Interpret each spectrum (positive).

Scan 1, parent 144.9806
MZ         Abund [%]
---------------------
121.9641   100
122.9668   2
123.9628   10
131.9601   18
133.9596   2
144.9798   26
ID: Likely inorganic or metal-containing ion. This scan alone may not settle the call. RT 14.0 min.

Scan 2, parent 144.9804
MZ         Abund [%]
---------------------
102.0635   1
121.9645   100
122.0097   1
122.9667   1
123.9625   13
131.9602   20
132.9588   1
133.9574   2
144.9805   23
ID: Likely inorganic or metal-containing ion. RT 14.1 min.

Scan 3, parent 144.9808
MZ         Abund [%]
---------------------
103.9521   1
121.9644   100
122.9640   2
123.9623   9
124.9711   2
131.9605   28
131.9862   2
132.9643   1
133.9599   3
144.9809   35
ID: Likely inorganic or metal-containing ion. RT 14.1 min.

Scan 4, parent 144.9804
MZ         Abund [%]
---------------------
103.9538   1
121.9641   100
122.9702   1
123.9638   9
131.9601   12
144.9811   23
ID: Likely inorganic or metal-containing ion. RT 13.9 min.

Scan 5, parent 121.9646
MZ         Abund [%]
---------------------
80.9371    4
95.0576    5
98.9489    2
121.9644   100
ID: Likely inorganic or metal-containing ion. RT 14.1 min.

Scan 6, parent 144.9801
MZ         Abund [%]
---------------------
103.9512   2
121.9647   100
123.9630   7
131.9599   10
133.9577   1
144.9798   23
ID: Likely inorganic or metal-containing ion. This scan alone may not settle the call. RT 14.0 min.

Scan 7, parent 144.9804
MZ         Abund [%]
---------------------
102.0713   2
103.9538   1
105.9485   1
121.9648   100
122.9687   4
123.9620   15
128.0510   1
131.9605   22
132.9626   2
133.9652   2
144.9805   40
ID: Likely inorganic or metal-containing ion. RT 13.9 min.

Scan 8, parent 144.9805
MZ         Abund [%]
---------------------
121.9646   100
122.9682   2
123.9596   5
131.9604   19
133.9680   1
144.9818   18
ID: Likely inorganic or metal-containing ion. This scan alone may not settle the call. RT 14.1 min.

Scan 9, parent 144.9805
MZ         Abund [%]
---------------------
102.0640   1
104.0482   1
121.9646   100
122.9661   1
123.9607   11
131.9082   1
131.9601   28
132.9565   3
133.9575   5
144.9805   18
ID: Likely inorganic or metal-containing ion. RT 13.9 min.

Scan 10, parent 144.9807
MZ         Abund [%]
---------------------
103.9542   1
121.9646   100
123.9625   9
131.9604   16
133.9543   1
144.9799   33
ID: Likely inorganic or metal-containing ion. RT 14.1 min.

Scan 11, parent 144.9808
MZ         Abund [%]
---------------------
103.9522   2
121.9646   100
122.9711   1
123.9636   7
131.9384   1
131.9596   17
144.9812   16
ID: Likely inorganic or metal-containing ion. This scan alone may not settle the call. RT 14.1 min.

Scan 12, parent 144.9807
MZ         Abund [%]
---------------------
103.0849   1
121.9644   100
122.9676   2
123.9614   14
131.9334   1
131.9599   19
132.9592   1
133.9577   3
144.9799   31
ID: Likely inorganic or metal-containing ion. RT 13.9 min.

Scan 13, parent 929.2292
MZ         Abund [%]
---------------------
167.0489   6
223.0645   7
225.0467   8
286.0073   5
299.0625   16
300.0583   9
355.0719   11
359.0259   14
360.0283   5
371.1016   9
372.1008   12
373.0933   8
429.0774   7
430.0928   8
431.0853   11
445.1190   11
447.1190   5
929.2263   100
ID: Likely siloxane background ion. RT 14.1 min.

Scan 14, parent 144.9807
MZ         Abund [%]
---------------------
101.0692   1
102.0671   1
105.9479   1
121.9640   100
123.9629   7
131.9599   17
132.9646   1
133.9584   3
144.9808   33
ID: Likely inorganic or metal-containing ion. RT 14.1 min.

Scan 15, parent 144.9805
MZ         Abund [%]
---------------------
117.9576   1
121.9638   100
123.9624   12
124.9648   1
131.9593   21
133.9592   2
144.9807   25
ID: Likely inorganic or metal-containing ion. This scan alone may not settle the call. RT 14.0 min.

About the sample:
Species: Citrus sinensis
Acquired on: maXis 4G
Extract: ethanol
Material: leaf
Strain: Valencia orange
Data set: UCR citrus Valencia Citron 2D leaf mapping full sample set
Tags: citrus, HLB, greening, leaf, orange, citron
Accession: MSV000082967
